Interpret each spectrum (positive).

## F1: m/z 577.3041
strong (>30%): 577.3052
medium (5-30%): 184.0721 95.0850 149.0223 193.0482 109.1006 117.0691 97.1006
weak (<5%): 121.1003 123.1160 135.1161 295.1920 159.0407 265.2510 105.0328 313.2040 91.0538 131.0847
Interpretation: By mass alone: 135.1161 C10H15+, 131.0847 C10H11+, 123.1160 C9H15+, 121.1003 C9H13+, 117.0691 C9H9+, 109.1006 C8H13+, 97.1006 C7H13+, 95.0850 C7H11+, 91.0538 C7H7+. Commonly read as 91.0538 (benzyl or tropylium), though other structures fit. Formula: undetermined. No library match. RT = 1636 s

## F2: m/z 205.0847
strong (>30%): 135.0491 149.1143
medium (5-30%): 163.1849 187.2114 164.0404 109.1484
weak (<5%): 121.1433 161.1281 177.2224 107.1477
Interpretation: Best ion formula, uncertain: C12H13O3+. A better scan would help confirm this. Much of the strong signal is not assigned to this ion. RT = 1712 s

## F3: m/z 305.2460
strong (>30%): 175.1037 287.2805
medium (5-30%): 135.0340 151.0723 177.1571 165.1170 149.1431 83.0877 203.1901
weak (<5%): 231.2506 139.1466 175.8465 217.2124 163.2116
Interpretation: Ion formula C20H33O2+; adduct and structure open. A better scan would help confirm this. Much of the strong signal is not assigned to this ion. RT = 1668 s

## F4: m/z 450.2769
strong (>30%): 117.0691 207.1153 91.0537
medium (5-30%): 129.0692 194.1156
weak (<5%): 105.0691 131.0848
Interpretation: By mass alone: 129.0692 C10H9+, 117.0691 C9H9+, 91.0537 C7H7+. Commonly read as 91.0537 (benzyl or tropylium), though other structures fit. Formula: undetermined. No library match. RT = 1670 s

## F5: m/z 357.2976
strong (>30%): 287.0048 296.3291 105.0329 [C7H5O+] 95.0849 [C7H11+] 121.1003 [C9H13+] 282.3138 135.1159 [C10H15+] 91.0536 [C7H7+] 109.1004 [C8H13+]
medium (5-30%): 97.1006 [C7H13+] 285.0074 149.1313 [C11H17+] 338.3383 247.2405 [C18H31+] 117.0690 [C9H9+] 149.0582 265.1071 286.0089
Interpretation: Ion formula C21H41O4+; adduct and structure open. RT = 1645 s

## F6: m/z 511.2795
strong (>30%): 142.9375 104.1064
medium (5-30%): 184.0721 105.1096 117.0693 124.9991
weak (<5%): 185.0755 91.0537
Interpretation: By mass alone: 117.0693 C9H9+, 104.1064 C5H14NO+. Commonly read as 104.1064 (choline), though other structures fit. Formula: undetermined. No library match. RT = 1707 s

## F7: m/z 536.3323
strong (>30%): 396.3753 519.9527
medium (5-30%): 239.0990 504.0860 395.3914 281.1233
weak (<5%): 280.1891 [C16H26NO3+] 282.1338
Interpretation: Probably PE 21:1, C26H50NO8P, as [M+H]+. A better scan would help confirm this. RT = 1630 s

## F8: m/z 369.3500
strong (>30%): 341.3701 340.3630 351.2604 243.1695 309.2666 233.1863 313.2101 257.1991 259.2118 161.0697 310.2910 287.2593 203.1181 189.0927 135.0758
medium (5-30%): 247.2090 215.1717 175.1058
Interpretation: Best ion formula, uncertain: C27H45+. A better scan would help confirm this. Much of the strong signal is not assigned to this ion. RT = 1694 s

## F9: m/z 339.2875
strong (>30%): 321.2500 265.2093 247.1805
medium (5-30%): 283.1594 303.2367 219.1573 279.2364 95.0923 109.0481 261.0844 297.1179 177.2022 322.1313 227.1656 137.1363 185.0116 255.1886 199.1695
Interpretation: Ion formula C21H39O3+; adduct and structure open. A better scan would help confirm this. Much of the strong signal is not assigned to this ion. RT = 1701 s

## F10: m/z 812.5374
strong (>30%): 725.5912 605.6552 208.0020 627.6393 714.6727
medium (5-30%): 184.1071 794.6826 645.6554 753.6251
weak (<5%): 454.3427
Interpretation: Best ion formula, uncertain: C42H80NNaO10P+. Much of the strong signal is not assigned to this ion. RT = 1626 s

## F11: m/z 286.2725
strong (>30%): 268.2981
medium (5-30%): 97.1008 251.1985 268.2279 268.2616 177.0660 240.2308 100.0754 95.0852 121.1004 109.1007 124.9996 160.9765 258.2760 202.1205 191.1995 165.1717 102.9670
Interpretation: Best ion formula, uncertain: C17H36NO2+. RT = 1638 s

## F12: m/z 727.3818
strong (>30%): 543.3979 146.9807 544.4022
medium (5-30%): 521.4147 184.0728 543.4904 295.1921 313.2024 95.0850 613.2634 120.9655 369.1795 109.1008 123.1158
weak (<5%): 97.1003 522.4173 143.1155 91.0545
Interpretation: By mass alone: 123.1158 C9H15+, 109.1008 C8H13+, 95.0850 C7H11+. Formula: undetermined. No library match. RT = 1633 s

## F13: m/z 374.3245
strong (>30%): 283.2614 [C18H35O2+ (C3H9NO2 lost)] 285.2679
medium (5-30%): 160.1326 [C8H18NO2+] 114.1269 [C7H16N+] 284.2657 356.1951 356.2896 358.0638 146.1158 [C7H16NO2+] 255.2289 [C16H31O2+] 174.1469 [C9H20NO2+] 121.0281 105.0334 [C7H5O+] 106.8913 277.2451 283.2127 104.9194 230.1125
Interpretation: Best ion formula, uncertain: C21H44NO4+. RT = 1672 s

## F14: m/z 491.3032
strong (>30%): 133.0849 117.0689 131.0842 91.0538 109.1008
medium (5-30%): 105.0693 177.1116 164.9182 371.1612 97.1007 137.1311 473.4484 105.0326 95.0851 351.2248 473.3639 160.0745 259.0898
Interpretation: By mass alone: 137.1311 C10H17+, 131.0842 C10H11+, 117.0689 C9H9+, 109.1008 C8H13+, 105.0693 C8H9+, 97.1007 C7H13+, 95.0851 C7H11+, 91.0538 C7H7+. Commonly read as 91.0538 (benzyl or tropylium), though other structures fit. Formula: undetermined. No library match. RT = 1642 s

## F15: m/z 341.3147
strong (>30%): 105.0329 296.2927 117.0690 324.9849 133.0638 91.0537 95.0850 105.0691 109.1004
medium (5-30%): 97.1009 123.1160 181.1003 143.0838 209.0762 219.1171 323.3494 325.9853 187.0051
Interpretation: Losses from the precursor: CH3NO to 296.2927. Ranked ion formulas (unconfirmed): C20H41N2O2+ (75% of fragment height). If right, neutral C20H40N2O2, [M+H]+. Assuming C20H41N2O2+: main product ions: 296.2927 C19H38NO+, 143.0838 C11H11+, 133.0638 C9H9O+, 123.1160 C9H15+, 117.0690 C9H9+, 109.1004 C8H13+, 105.0691 C8H9+, 105.0329 C7H5O+, 97.1009 C7H13+, 95.0850 C7H11+, 91.0537 C7H7+. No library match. RT = 1712 s

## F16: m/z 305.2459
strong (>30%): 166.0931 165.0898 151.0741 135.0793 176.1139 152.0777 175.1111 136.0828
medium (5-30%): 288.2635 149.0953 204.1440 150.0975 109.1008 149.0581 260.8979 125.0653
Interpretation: Ion formula C20H33O2+; adduct and structure open. RT = 1664 s

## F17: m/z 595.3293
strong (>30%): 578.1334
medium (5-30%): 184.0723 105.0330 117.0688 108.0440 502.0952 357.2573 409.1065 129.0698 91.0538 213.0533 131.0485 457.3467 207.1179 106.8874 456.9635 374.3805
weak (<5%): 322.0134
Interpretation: By mass alone: 129.0698 C10H9+, 117.0688 C9H9+, 108.0440 C6H6NO+, 91.0538 C7H7+. Formula: undetermined. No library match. RT = 1655 s

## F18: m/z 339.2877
strong (>30%): 339.2877 [C21H39O3+ precursor]
medium (5-30%): 95.0850 [C7H11+] 97.1007 [C7H13+] 219.1156 265.2510 [C18H33O+ (C3H6O2 lost)] 109.1006 [C8H13+] 135.1160 [C10H15+] 121.1005 [C9H13+] 217.0998 149.1315 [C11H17+] 105.0329 [C7H5O+] 123.1161 [C9H15+] 247.2404 [C18H31+ (C3H8O3 lost)] 111.1162 [C8H15+] 91.0537 [C7H7+]
weak (<5%): 141.0690 321.1608 163.1471 [C12H19+]
Interpretation: Ion C21H39O3+, likely [M+H-H2O]+ of C21H40O4; structure open. RT = 1639 s

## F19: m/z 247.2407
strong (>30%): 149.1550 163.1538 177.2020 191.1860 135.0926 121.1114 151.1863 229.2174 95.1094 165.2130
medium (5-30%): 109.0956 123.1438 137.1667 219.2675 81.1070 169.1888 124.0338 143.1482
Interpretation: Ion formula C18H31+; adduct and structure open. A better scan would help confirm this. Much of the strong signal is not assigned to this ion. RT = 1709 s

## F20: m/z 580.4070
strong (>30%): 496.3500 [C30H46N3O3+ (C5H8O lost)]
medium (5-30%): 580.4076 [C35H54N3O4+ precursor] 440.2883 [C26H38N3O3+]
weak (<5%): 412.2934
Interpretation: Best ion formula, uncertain: C35H54N3O4+. RT = 1703 s

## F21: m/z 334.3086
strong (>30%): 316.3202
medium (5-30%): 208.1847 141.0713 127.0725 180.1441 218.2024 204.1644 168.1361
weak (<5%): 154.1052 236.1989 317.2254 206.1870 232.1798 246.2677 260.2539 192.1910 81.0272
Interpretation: Ion formula C22H40NO+; adduct and structure open. A better scan would help confirm this. Much of the strong signal is not assigned to this ion. RT = 1652 s

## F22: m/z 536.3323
strong (>30%): 117.0692 [C9H9+] 396.3167
medium (5-30%): 300.0605 91.0537 [C7H7+] 299.0601 239.1056 [C16H15O2+] 416.0344 149.0440 [C5H9O5+] 282.0498 281.0495 395.3129 [C24H43O4+] 193.0999 [C15H13+] 105.0330 [C7H5O+] 161.0586 [C10H9O2+]
weak (<5%): 316.2386 133.0638 345.9742 317.2368
Interpretation: Ion formula C26H51NO8P+; adduct and structure open. A better scan would help confirm this. RT = 1629 s

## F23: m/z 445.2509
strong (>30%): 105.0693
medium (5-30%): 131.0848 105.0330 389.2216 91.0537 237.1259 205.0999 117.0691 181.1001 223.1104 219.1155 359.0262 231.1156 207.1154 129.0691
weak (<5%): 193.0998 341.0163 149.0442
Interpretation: By mass alone: 131.0848 C10H11+, 129.0691 C10H9+, 117.0691 C9H9+, 105.0693 C8H9+, 91.0537 C7H7+. Ranked ion formulas (unconfirmed): C21H37N2O8+ (87% of fragment height). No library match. RT = 1669 s

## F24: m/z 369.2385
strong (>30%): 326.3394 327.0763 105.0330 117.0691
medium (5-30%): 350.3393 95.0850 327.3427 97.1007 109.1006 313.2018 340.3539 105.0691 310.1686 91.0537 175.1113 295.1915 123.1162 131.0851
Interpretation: By mass alone: 131.0851 C10H11+, 123.1162 C9H15+, 117.0691 C9H9+, 109.1006 C8H13+, 105.0691 C8H9+, 97.1007 C7H13+, 95.0850 C7H11+, 91.0537 C7H7+. Formula: undetermined. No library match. RT = 1611 s

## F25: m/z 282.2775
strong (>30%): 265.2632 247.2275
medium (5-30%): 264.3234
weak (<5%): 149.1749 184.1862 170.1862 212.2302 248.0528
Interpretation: Best ion formula, uncertain: C18H36NO+. Much of the strong signal is not assigned to this ion. RT = 1649 s

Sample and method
Sample origin: Homo sapiens
Acquired on: LTQ Orbitrap Velos
Preparation in this study: MPLEx chloroform/methanol extraction of cells; lipid (organic) phase dried and analysed by reversed-phase LC-MS/MS on LTQ Orbitrap Velos, positive mode, HSS T3 column.
Material: primary human airway epithelial cells
Treatment: icMERS-CoV infection
Method: lipidomics, positive mode, LC-MS/MS, LTQ Orbitrap Velos
Time: 48 h
Extract: MPLEx chloroform/methanol, lipid phase
Study: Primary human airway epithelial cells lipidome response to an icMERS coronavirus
